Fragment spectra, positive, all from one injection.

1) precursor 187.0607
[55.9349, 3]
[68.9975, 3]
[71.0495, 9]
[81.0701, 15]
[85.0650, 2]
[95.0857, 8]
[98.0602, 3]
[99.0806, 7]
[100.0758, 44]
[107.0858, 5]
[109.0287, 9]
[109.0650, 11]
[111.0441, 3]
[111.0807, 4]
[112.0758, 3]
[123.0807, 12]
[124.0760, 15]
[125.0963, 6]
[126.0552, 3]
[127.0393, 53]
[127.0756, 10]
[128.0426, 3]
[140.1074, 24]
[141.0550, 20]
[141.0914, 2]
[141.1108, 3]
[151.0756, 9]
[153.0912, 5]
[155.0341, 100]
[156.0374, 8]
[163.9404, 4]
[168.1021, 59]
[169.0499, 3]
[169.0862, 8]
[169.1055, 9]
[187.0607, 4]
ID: Ion C8H11O5+, likely [M+H]+ of C8H10O5; structure open. Confidence 0.75. It comes off at 2.1 min.
Peak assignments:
  71.0495 = C4H7O+
  81.0701 = C6H9+
  99.0806 = C6H11O+ loss of C2O4
  109.0287 = C6H5O2+ loss of C2H6O3
  109.0650 = C7H9O+ loss of CH2O4
  127.0393 = C6H7O3+ loss of C2H4O2
  141.0550 = C7H9O3+ loss of CH2O2
  155.0341 = C7H7O4+ loss of CH4O
  187.0607 = C8H11O5+ precursor
Ranked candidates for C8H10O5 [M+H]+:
  33% methyl 2-(3-methoxy-5-oxo-2H-furan-2-yl)acetate, COC(=O)CC1OC(=O)C=C1OC
  4% methyl 2-(4-hydroxy-3-methyl-5-oxo-2H-furan-2-yl)acetate, COC(=O)CC1OC(=O)C(O)=C1C
  3% methyl 3-(2,5-dioxooxolan-3-yl)propanoate, COC(=O)CCC1CC(=O)OC1=O
  60% not listed

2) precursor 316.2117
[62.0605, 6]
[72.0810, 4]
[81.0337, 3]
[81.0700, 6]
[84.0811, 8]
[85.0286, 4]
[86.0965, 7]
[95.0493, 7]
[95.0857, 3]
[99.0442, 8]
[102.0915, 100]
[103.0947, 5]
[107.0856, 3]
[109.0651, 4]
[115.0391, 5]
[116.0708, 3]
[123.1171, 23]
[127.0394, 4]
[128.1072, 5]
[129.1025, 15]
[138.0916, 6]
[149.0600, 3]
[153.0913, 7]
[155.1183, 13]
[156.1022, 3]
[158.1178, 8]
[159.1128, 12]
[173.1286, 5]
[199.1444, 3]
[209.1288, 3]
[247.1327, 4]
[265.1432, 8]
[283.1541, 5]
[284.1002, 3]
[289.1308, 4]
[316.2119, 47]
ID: Ion C16H30NO5+, likely [M+H]+ of C16H29NO5; structure open. A better scan would help confirm this. Confidence 0.71. It comes off at 2.2 min.
Peak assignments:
  62.0605 = C2H8NO+
  81.0700 = C6H9+
  84.0811 = C5H10N+
  85.0286 = C4H5O2+
  86.0965 = C5H12N+
  95.0493 = C6H7O+
  99.0442 = C5H7O2+
  102.0915 = C5H12NO+
  115.0391 = C5H7O3+
  123.1171 = C9H15+
  128.1072 = C7H14NO+
  138.0916 = C8H12NO+
  153.0913 = C9H13O2+
  158.1178 = C8H16NO2+
  316.2119 = C16H30NO5+ precursor
Ranked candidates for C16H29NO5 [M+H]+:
  11% COC(=O)CCC(=O)OCCN1C(C)(C)CC(O)CC1(C)C
  89% not listed

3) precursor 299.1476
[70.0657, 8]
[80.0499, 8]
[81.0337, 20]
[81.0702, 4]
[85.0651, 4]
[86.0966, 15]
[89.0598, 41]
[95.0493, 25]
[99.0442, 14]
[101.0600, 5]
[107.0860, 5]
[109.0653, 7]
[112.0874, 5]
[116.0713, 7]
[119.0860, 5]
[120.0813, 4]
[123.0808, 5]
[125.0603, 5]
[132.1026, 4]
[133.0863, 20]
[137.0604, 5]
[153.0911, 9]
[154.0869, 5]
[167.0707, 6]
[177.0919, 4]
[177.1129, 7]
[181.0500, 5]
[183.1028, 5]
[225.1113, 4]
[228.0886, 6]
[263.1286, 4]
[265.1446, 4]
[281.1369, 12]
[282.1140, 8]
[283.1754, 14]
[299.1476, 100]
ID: Mass differences fit H2O to 281.1369. Small ions: 154.0869 C8H12NO2+, 137.0604 C8H9O2+, 133.0863 C6H13O3+, 132.1026 C6H14NO2+, 125.0603 C7H9O2+, 123.0808 C8H11O+, 120.0813 C8H10N+, 119.0860 C9H11+, 116.0713 C5H10NO2+, 109.0653 C7H9O+, 107.0860 C8H11+, 101.0600 C5H9O2+, 99.0442 C5H7O2+, 95.0493 C6H7O+, 89.0598 C4H9O2+, 86.0966 C5H12N+, 85.0651 C5H9O+, 81.0702 C6H9+, 81.0337 C5H5O+, 80.0499 C5H6N+, 70.0657 C4H8N+. It comes off at 2.2 min.

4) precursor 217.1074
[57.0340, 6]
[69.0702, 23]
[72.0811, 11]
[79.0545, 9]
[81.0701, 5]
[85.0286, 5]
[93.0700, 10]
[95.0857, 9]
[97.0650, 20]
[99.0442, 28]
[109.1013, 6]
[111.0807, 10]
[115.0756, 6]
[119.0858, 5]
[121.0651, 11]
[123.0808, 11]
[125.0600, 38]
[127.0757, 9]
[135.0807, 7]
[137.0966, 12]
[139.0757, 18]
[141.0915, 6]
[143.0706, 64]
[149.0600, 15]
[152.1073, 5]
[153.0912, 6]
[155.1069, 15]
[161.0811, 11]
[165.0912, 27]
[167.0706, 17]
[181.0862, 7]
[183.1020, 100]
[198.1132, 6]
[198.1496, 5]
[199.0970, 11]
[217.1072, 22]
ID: Ion formula C10H17O5+; adduct and structure open. Confidence 0.92. It comes off at 2.2 min.
Peak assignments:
  57.0340 = C3H5O+
  69.0702 = C5H9+
  79.0545 = C6H7+
  81.0701 = C6H9+
  85.0286 = C4H5O2+
  93.0700 = C7H9+
  95.0857 = C7H11+
  97.0650 = C6H9O+
  99.0442 = C5H7O2+
  109.1013 = C8H13+
  111.0807 = C7H11O+
  115.0756 = C6H11O2+
  119.0858 = C9H11+ loss of CH6O5
  121.0651 = C8H9O+ loss of C2H8O4
  123.0808 = C8H11O+ loss of C2H6O4
  125.0600 = C7H9O2+ loss of C3H8O3
  127.0757 = C7H11O2+ loss of C3H6O3
  135.0807 = C9H11O+ loss of CH6O4
  137.0966 = C9H13O+ loss of CH4O4
  139.0757 = C8H11O2+ loss of C2H6O3
  141.0915 = C8H13O2+ loss of C2H4O3
  143.0706 = C7H11O3+ loss of C3H6O2
  149.0600 = C9H9O2+ loss of CH8O3
  153.0912 = C9H13O2+ loss of CH2O2 + H2O
  155.1069 = C9H15O2+ loss of CH2O3
  161.0811 = C7H13O4+ loss of C3H4O
  167.0706 = C9H11O3+ loss of CH6O2
  181.0862 = C10H13O3+ loss of 2 H2O
  199.0970 = C10H15O4+ loss of H2O
  217.1072 = C10H17O5+ precursor

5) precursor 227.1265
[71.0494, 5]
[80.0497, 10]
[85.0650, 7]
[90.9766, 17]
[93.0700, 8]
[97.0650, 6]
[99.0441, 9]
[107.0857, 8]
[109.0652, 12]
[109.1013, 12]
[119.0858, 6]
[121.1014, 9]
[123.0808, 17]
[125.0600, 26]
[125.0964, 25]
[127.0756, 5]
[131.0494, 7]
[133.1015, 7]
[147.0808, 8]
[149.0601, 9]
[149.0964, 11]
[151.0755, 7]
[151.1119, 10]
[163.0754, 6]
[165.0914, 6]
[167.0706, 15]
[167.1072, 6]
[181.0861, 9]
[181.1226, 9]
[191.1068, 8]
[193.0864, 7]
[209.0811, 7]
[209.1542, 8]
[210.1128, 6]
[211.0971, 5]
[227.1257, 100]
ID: Small ions: 151.1119 C10H15O+, 149.0964 C10H13O+, 133.1015 C10H13+, 127.0756 C7H11O2+, 125.0964 C8H13O+, 125.0600 C7H9O2+, 123.0808 C8H11O+, 121.1014 C9H13+, 119.0858 C9H11+, 109.1013 C8H13+, 109.0652 C7H9O+, 107.0857 C8H11+, 99.0441 C5H7O2+, 97.0650 C6H9O+, 93.0700 C7H9+, 85.0650 C5H9O+, 80.0497 C5H6N+, 71.0494 C4H7O+. It comes off at 2.0 min.

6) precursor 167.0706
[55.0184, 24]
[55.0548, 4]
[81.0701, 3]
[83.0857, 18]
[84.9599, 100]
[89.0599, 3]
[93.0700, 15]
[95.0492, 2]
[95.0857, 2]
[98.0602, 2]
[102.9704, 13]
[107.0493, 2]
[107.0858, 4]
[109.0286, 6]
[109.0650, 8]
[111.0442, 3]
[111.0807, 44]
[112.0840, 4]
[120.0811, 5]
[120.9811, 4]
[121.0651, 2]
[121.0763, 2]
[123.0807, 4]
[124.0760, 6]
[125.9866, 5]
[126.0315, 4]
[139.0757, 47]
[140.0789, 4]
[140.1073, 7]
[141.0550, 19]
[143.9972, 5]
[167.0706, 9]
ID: Ion formula C9H11O3+; adduct and structure open. Confidence 0.99. It comes off at 2.1 min.
Peak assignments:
  55.0184 = C3H3O+
  55.0548 = C4H7+
  83.0857 = C6H11+ loss of C3O3
  93.0700 = C7H9+ loss of C2H2O3
  109.0286 = C6H5O2+ loss of C3H6O
  109.0650 = C7H9O+ loss of C2H2O2
  111.0807 = C7H11O+ loss of C2O2
  139.0757 = C8H11O2+ loss of CO
  141.0550 = C7H9O3+ loss of C2H2
  167.0706 = C9H11O3+ precursor

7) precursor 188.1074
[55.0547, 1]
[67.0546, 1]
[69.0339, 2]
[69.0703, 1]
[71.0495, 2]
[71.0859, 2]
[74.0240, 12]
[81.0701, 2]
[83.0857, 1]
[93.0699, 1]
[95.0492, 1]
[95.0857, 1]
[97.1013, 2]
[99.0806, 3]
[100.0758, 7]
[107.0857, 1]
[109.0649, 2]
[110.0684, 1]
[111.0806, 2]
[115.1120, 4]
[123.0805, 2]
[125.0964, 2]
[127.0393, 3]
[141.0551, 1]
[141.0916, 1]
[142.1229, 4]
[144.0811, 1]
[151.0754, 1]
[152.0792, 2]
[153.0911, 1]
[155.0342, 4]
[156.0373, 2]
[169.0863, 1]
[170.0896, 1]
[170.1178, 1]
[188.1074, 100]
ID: Tentative composition C12H14NO+. This ion alone may not settle the call. It comes off at 2.0 min.

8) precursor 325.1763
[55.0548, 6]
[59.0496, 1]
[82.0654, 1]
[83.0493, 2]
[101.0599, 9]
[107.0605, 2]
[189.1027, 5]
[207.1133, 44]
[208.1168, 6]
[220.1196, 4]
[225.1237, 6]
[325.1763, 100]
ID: Tentative composition C16H25N2O5+. A better scan would help confirm this. Confidence 0.82. It comes off at 2.1 min.
Peak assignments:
  55.0548 = C4H7+
  83.0493 = C5H7O+
  101.0599 = C5H9O2+
  107.0605 = C6H7N2+
  189.1027 = C11H13N2O+
  207.1133 = C11H15N2O2+
  225.1237 = C11H17N2O3+
  325.1763 = C16H25N2O5+ precursor

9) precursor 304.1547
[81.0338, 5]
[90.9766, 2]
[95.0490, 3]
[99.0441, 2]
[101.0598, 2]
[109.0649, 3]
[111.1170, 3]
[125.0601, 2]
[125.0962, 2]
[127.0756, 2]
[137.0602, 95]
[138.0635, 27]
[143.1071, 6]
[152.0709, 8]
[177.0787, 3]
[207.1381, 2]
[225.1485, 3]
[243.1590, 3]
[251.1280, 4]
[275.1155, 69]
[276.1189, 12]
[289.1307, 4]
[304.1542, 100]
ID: Ion C17H22NO4+, likely [M+H]+ of C17H21NO4; structure open. A better scan would help confirm this. Confidence 0.72. It comes off at 2.1 min.
Peak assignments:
  81.0338 = C5H5O+
  137.0602 = C8H9O2+
  143.1071 = C8H15O2+
  152.0709 = C8H10NO2+
  275.1155 = C15H17NO4+•
  304.1542 = C17H22NO4+ precursor

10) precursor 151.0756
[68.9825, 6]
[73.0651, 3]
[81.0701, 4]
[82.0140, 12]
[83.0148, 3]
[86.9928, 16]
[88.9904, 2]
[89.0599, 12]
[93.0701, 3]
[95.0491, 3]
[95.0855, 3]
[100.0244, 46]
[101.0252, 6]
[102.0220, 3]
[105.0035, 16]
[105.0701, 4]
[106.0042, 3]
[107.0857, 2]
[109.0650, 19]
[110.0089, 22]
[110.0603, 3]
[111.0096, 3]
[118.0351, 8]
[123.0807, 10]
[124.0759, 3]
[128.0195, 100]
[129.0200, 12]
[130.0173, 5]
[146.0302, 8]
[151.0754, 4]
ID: Ion formula C9H11O2+; adduct and structure open. Much of the strong signal is not assigned to this ion. It comes off at 2.0 min.

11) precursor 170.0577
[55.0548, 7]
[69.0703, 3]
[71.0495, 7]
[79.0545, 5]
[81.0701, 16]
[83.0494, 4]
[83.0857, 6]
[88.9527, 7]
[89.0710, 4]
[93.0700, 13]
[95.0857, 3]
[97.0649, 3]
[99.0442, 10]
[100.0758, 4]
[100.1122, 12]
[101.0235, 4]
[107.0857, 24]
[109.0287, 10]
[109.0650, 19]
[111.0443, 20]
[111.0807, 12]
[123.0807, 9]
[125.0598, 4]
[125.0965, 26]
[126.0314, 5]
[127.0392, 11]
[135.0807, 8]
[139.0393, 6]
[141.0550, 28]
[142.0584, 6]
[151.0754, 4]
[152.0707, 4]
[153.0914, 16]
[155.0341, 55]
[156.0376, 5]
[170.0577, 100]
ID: Small ions: 141.0550 C7H9O3+, 139.0393 C7H7O3+, 127.0392 C6H7O3+, 125.0598 C7H9O2+, 111.0443 C6H7O2+, 109.0650 C7H9O+, 109.0287 C6H5O2+, 101.0235 C4H5O3+, 99.0442 C5H7O2+, 97.0649 C6H9O+, 93.0700 C7H9+, 89.0710 C3H9N2O+, 79.0545 C6H7+, 71.0495 C4H7O+, 55.0548 C4H7+. It comes off at 2.1 min.

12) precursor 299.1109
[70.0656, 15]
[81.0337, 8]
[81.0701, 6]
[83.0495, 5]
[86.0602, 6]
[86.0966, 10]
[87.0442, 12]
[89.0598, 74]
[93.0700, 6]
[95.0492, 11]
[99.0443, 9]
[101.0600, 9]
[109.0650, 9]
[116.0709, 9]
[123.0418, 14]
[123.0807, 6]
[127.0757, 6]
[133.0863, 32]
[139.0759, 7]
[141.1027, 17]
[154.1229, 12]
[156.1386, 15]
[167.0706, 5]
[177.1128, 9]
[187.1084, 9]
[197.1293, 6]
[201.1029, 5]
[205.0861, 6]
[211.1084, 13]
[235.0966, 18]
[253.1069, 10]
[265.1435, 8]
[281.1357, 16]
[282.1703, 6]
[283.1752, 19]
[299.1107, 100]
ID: Small ions: 141.1027 C7H13N2O+, 139.0759 C8H11O2+, 133.0863 C6H13O3+, 127.0757 C7H11O2+, 123.0807 C8H11O+, 116.0709 C5H10NO2+, 109.0650 C7H9O+, 101.0600 C5H9O2+, 99.0443 C5H7O2+, 95.0492 C6H7O+, 93.0700 C7H9+, 89.0598 C4H9O2+, 87.0442 C4H7O2+, 86.0966 C5H12N+, 86.0602 C4H8NO+, 83.0495 C5H7O+, 81.0701 C6H9+, 81.0337 C5H5O+, 70.0656 C4H8N+. It comes off at 2.2 min.

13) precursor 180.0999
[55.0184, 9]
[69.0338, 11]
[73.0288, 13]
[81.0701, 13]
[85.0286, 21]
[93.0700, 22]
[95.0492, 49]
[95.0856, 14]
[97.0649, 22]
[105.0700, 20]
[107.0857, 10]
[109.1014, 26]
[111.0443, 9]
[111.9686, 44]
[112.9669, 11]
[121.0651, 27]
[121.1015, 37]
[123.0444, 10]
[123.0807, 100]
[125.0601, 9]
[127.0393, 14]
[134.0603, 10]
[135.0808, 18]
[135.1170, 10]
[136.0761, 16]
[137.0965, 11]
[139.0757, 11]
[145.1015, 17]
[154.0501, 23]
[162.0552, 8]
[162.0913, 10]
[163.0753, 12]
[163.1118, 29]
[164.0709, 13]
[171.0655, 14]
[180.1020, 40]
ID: Small ions: 136.0761 C8H10NO+, 109.1014 C8H13+, 97.0649 C6H9O+, 95.0856 C7H11+, 85.0286 C4H5O2+, 81.0701 C6H9+, 73.0288 C3H5O2+, 69.0338 C4H5O+, 55.0184 C3H3O+. It comes off at 2.2 min.

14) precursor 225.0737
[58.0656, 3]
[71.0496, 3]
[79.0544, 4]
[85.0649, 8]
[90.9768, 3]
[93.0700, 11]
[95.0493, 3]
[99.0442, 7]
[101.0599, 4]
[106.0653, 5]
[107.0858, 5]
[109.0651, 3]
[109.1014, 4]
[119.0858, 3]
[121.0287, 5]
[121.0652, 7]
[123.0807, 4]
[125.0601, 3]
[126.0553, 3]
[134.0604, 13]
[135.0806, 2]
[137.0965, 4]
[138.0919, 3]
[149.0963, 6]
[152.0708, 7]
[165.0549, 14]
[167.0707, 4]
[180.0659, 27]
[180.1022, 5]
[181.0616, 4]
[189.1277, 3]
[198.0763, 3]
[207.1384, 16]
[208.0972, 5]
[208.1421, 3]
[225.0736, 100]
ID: Ion C9H14NaO5+, likely [M+Na]+ of C9H14O5; structure open. It comes off at 2.1 min.

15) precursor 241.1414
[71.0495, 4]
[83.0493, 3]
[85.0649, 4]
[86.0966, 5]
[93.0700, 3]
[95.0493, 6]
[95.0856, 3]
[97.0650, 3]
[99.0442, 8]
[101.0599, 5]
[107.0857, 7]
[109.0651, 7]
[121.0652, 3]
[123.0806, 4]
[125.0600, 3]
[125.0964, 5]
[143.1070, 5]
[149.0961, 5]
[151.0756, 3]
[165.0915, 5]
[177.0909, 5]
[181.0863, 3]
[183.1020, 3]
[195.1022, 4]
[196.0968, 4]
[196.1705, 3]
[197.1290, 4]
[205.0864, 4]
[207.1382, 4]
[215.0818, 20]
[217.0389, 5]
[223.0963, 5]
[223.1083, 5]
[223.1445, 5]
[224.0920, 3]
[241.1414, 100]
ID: Small ions: 143.1070 C8H15O2+, 101.0599 C5H9O2+, 86.0966 C5H12N+, 85.0649 C5H9O+, 71.0495 C4H7O+. It comes off at 2.1 min.

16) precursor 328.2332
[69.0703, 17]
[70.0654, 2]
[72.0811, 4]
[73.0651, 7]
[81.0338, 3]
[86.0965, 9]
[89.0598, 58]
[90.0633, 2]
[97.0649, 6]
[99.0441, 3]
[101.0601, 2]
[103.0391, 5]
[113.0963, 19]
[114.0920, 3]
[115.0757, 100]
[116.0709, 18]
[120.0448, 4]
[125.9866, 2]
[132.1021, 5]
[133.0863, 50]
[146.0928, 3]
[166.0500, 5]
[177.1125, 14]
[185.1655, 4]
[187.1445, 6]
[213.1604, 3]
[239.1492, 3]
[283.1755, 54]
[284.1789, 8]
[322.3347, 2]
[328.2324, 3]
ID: Ion C14H34NO7+, likely [M+NH4]+ of C14H30O7; structure open. Likely class: Organooxygen compounds. A better scan would help confirm this. Confidence 0.82. It comes off at 2.0 min.
Peak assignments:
  69.0703 = C5H9+
  73.0651 = C4H9O+
  89.0598 = C4H9O2+
  97.0649 = C6H9O+
  103.0391 = C4H7O3+
  113.0963 = C7H13O+
  115.0757 = C6H11O2+
  133.0863 = C6H13O3+
  177.1125 = C8H17O4+
  283.1755 = C12H27O7+ loss of C2H7N
  328.2324 = C14H34NO7+ precursor
Ranked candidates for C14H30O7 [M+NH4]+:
  31% CCOCCOCCOCCOCCOCCOCCO
  3% CCC(O)COCCOCCOCCOCCOCCO
  66% not listed

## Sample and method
Organism or sample type: Homo sapiens
Instrument: Q Exactive
Study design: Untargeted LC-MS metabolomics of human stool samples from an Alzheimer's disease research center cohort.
Material: stool
Dataset: U19 Stanford ADRC Samples
